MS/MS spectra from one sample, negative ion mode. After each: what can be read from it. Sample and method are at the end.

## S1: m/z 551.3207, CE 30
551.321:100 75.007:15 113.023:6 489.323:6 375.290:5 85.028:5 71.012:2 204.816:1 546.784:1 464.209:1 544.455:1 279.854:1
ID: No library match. No formula scored well. Low-mass fragments fit 113.023 C5H5O3-, 85.028 C4H5O2-, 71.012 C3H3O2-. Possible markers: 113.023 (hexuronic acid or hexose fragment). Retention time: 6.0 min.

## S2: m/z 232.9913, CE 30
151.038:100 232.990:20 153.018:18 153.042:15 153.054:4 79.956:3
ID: Tentative composition C8H7O6S-. What was isolated is the M+2 isotope of that ion. Confidence 0.75. Retention time: 1.0 min.

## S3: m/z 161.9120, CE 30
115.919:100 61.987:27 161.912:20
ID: Likely inorganic or metal-containing ion. Confidence 0.65. Retention time: 2.3 min.

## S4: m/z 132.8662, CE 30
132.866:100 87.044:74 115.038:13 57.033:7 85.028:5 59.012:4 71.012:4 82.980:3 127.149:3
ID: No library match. No formula scored well. The spectrum may be mixed. Retention time: 3.7 min.

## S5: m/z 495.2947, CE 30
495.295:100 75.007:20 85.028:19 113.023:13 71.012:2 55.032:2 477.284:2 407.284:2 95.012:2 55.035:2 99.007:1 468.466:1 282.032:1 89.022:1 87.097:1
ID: Tentatively Pregnanediol glucuronide, CC(O)C1CCC2C3CCC4CC(OC5OC(C(=O)O)C(O)C(O)C5O)CCC4(C)C3CCC12C or a related isomer (C27H44O8, [M-H]-). Confidence 0.58. Retention time: 6.2 min.
Peaks: 75.007: C2H3O3-; 85.028: C4H5O2-; 95.012: C5H3O2-; 99.007: C4H3O3-; 113.023: C5H5O3-; 477.284: C27H41O7-; 495.295: C27H43O8- precursor
Chance of each structure for C27H44O8 [M-H]-: Pregnanediol glucuronide, CC(O)C1CCC2C3CCC4CC(OC5OC(C(=O)O)C(O)C(O)C5O)CCC4(C)C3CCC12C (0.58); CCC1CCC2C3CCC4CC(O)(OC5OC(C(=O)O)C(O)C(O)C5O)CCC4(C)C3CCC12C (0.06); CC1CC2CC(OC3OC(C(=O)O)C(O)C(O)C3O)CCC2(C)C2CCC3(C)C(CCC3(C)O)C12 (0.06); CC(O)C1CCC2C3CCC4CC(OC5C(O)OC(C(=O)O)C(O)C5O)CCC4(C)C3CCC12C (0.03); not listed (0.27)

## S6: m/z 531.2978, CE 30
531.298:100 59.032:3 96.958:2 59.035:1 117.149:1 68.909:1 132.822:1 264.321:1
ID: Tentative composition C27H47O8S-. Retention time: 5.0 min.

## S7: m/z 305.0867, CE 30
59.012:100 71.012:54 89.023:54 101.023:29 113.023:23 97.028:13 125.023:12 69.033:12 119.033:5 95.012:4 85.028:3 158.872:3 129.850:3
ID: The ion is C12H17O9-. Confidence 0.99. Retention time: 5.7 min.
Peaks: 69.033: C4H5O-; 71.012: C3H3O2-; 89.023: C3H5O3-; 95.012: C5H3O2-; 97.028: C5H5O2-; 101.023: C4H5O3-; 113.023: C5H5O3-; 119.033: C4H7O4-; 125.023: C6H5O3-

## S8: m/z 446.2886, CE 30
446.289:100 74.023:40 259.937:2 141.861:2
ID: Tentative composition C26H40NO5-. Confidence 0.68. Retention time: 6.3 min.
Peaks: 74.023: C2H4NO2-; 446.289: C26H40NO5- precursor
Chance of each structure for C26H41NO5 [M-H]-: 7-oxo-glycolithocholate, CC(CCC(=O)NCC(=O)O)C1CCC2C3C(=O)CC4CC(O)CCC4(C)C3CCC12C (0.30); CC(CCC(=O)NCC(=O)O)C1CCC2C3CCC4CC(O)CCC4(C)C3CC(=O)C12C (in silico) (0.03); not listed (0.67)

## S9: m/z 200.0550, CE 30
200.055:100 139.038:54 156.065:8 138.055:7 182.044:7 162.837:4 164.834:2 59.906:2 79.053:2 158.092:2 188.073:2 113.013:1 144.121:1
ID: Likely formula C8H11NO5 ([M-H]-, ion C8H10NO5-). Confidence 0.74. Retention time: 2.9 min.
Peaks: 138.055: C7H8NO2-; 139.038: C7H7O3-; 156.065: C7H10NO3-; 182.044: C8H8NO4-; 200.055: C8H10NO5- precursor

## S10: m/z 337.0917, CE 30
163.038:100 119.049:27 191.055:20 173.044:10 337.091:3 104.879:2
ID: Likely O=C(C=Cc1ccc(O)cc1)OC1CC(O)(C(=O)O)CC(O)C1O (C16H18O8, [M-H]-). Confidence 0.87. Retention time: 6.2 min.
Peaks: 119.049: C8H7O- (piece *C=Cc1ccc(O)cc1); 163.038: C9H7O3- coumarate; 173.044: C7H9O5- (piece *C1CC(O)(C(=O)O)CC(O)C1O); 191.055: C7H11O6- quinate; 337.091: C16H17O8- precursor
Chance of each structure for C16H18O8 [M-H]-: O=C(C=Cc1ccc(O)cc1)OC1CC(O)(C(=O)O)CC(O)C1O (0.87); not listed (0.13)

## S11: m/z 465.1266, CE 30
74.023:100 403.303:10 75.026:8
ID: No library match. Formula candidates: C28H21N2O3S- 0.13. Low-mass fragments fit 74.023 C2H4NO2-. Possible markers: 74.023 (glycinate). Retention time: 6.3 min.

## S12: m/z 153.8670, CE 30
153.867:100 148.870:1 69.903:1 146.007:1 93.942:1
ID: Likely inorganic or metal-containing ion. Confidence 0.65. Retention time: 6.8 min.

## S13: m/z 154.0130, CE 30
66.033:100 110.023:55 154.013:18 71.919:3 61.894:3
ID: Likely formula C6H5NO4 ([M-H]-, ion C6H4NO4-). A better scan would help confirm this. Confidence 0.84. Retention time: 3.0 min.
Peaks: 66.033: C4H4N-; 110.023: C5H4NO2-; 154.013: C6H4NO4- precursor
Chance of each structure for C6H5NO4 [M-H]-: Citrazinic acid, O=C(O)c1cc(O)[nH]c(=O)c1 (0.11); not listed (0.89)

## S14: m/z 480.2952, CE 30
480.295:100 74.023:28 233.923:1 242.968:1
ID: Likely formula C26H43NO7 ([M-H]-, ion C26H42NO7-). Confidence 0.79. Retention time: 6.9 min.
Peaks: 74.023: C2H4NO2-; 480.295: C26H42NO7- precursor
Chance of each structure for C26H43NO7 [M-H]-: CC(CCC(=O)NCC(=O)O)C1CCC2C3C(O)CC4C(O)C(O)CCC4(C)C3CC(O)C12C (0.30); CC(CCC(=O)NCC(=O)O)C1CCC2C3C(O)C(O)C4CC(O)CCC4(C)C3CC(O)C12C (in silico) (0.04); not listed (0.66)

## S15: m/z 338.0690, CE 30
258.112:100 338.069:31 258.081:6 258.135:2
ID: Tentative composition C15H16NO6S-. A better scan would help confirm this. Confidence 0.80. Retention time: 1.2 min.
Peaks: 258.112: C15H16NO3-; 338.069: C15H16NO6S- precursor

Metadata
Organism: Homo sapiens
Instrument: Thermo Q Exactive Plus Orbitrap
Sample metadata: material: jejunum lumen supernatant; time: time point 10; method: HILIC, negative mode; factor: Time point 10
Dataset: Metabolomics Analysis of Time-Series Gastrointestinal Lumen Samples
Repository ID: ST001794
